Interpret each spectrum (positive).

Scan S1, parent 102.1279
41.039:11 <C3H5+ (C3H11N lost)>
44.050:12 <C2H6N+ (C4H10 lost)>
46.029:5
46.066:37 <C2H8N+ (C4H8 lost)>
57.070:6 <C4H9+ (C2H7N lost)>
58.065:100 <C3H8N+ (C3H8 lost)>
67.935:3
72.081:24 <C4H10N+ (C2H6 lost)>
72.936:3
73.937:2
74.097:30 <C4H12N+ (C2H4 lost)>
87.067:3
102.127:72 <C6H16N+ precursor>
-> Tentatively Triethylamine, CCN(CC)CC or a related isomer (C6H15N, [M+H]+). Observed at 73.2 min.
Candidates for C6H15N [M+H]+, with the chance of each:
  Triethylamine, CCN(CC)CC: 0.48
  not listed: 0.52

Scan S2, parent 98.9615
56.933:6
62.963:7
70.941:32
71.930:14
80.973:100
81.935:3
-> Likely inorganic or metal-containing ion. Observed at 72.8 min.

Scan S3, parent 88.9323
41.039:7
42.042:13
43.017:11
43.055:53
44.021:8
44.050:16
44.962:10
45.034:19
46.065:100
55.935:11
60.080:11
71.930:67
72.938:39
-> Reads as iron adduct ion (FeHO2+). Observed at 73.1 min.

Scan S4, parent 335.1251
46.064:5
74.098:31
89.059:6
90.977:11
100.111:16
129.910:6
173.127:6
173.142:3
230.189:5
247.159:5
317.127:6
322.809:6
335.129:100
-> By mass alone: 100.111 C6H14N+, 89.059 C4H9O2+, 74.098 C4H12N+, 46.064 C2H8N+. Possible markers: 89.059 (polyethylene glycol unit). No confident formula. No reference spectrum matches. Observed at 72.9 min.

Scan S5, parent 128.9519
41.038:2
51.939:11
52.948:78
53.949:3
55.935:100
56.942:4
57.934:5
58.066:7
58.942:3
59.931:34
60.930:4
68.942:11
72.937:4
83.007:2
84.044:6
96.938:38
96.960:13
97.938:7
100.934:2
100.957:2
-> Likely inorganic or metal-containing ion. Observed at 72.4 min.

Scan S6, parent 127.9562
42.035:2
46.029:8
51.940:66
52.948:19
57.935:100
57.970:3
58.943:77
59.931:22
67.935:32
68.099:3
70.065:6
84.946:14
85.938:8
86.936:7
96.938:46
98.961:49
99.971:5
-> Likely inorganic or metal-containing ion. Observed at 72.7 min.

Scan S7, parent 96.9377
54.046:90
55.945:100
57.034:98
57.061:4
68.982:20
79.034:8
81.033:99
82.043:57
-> Likely inorganic or metal-containing ion. A better scan would help confirm this. Observed at 72.7 min.

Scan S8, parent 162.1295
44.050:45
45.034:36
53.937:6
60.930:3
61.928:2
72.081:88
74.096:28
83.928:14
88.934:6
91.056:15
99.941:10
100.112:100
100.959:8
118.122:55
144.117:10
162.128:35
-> By mass alone: 100.112 C6H14N+, 74.096 C4H12N+, 72.081 C4H10N+, 44.050 C2H6N+. No confident formula. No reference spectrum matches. Observed at 73.1 min.

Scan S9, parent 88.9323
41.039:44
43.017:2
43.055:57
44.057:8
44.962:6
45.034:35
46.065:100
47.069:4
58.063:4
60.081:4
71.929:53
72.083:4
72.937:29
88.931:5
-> Reads as iron adduct ion (FeHO2+). Observed at 72.4 min.

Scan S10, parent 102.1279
41.039:13 <C3H5+ (C3H11N lost)>
44.050:8 <C2H6N+ (C4H10 lost)>
46.065:53 <C2H8N+ (C4H8 lost)>
57.070:9 <C4H9+ (C2H7N lost)>
58.065:100 <C3H8N+ (C3H8 lost)>
72.080:29 <C4H10N+ (C2H6 lost)>
74.097:73 <C4H12N+ (C2H4 lost)>
102.128:42 <C6H16N+ precursor>
-> Tentatively Triethylamine, CCN(CC)CC or a related isomer (C6H15N, [M+H]+). Observed at 72.7 min.
Candidates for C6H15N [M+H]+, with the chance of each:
  Triethylamine, CCN(CC)CC: 0.48
  not listed: 0.52

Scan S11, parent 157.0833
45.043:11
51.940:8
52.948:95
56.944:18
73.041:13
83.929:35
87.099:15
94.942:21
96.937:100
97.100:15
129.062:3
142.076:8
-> Likely inorganic or metal-containing ion. Observed at 72.9 min.

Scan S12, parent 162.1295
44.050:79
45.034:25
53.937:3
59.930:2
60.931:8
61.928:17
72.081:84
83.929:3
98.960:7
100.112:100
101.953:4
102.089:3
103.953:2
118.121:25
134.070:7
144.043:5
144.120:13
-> Precursor loses H2O to 144.120. By mass alone: 100.112 C6H14N+, 44.050 C2H6N+. No confident formula. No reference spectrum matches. Observed at 72.5 min.

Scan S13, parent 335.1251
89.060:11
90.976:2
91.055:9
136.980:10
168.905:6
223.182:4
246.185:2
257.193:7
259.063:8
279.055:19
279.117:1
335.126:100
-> Best ion formula, uncertain: C19H20NaO4+. Observed at 72.3 min.

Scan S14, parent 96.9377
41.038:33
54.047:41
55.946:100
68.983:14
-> Likely inorganic or metal-containing ion. A better scan would help confirm this. Observed at 73.4 min.

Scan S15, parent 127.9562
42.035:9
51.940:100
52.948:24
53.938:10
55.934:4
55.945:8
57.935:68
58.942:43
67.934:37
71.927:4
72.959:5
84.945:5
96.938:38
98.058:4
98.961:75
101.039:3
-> Likely inorganic or metal-containing ion. Observed at 73.3 min.

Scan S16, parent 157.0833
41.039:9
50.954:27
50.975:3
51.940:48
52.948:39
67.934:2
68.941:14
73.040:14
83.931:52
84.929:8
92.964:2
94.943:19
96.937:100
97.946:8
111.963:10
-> Likely inorganic or metal-containing ion. Observed at 72.3 min.

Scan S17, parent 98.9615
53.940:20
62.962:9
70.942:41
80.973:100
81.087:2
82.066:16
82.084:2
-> Likely inorganic or metal-containing ion. Observed at 73.4 min.

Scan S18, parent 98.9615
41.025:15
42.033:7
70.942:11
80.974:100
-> Likely inorganic or metal-containing ion. Observed at 72.3 min.

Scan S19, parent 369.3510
55.055:15 <C4H7+>
57.070:22 <C4H9+>
69.072:19
81.070:35 <C6H9+>
83.085:17 <C6H11+>
85.102:21 <C6H13+>
95.086:41 <C7H11+>
97.101:32 <C7H13+>
119.084:19 <C9H11+>
121.100:77 <C9H13+>
126.132:17
134.105:16
135.118:78 <C10H15+>
137.133:49 <C10H17+>
147.116:85 <C11H15+>
151.149:20 <C11H19+>
151.922:20
161.131:98
165.163:17 <C12H21+>
175.146:31
187.147:17 <C14H19+>
203.176:24
215.175:25
233.227:23 <C17H29+>
247.234:13
259.240:48 <C19H31+>
273.252:16
369.351:100 <C27H45+ precursor>
-> Ion formula C27H45+; adduct and structure open. Class: Steroids and steroid derivatives. Observed at 72.9 min.

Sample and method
Sample origin: Homo sapiens
Instrument: 6545 Q-TOF LC/MS
Study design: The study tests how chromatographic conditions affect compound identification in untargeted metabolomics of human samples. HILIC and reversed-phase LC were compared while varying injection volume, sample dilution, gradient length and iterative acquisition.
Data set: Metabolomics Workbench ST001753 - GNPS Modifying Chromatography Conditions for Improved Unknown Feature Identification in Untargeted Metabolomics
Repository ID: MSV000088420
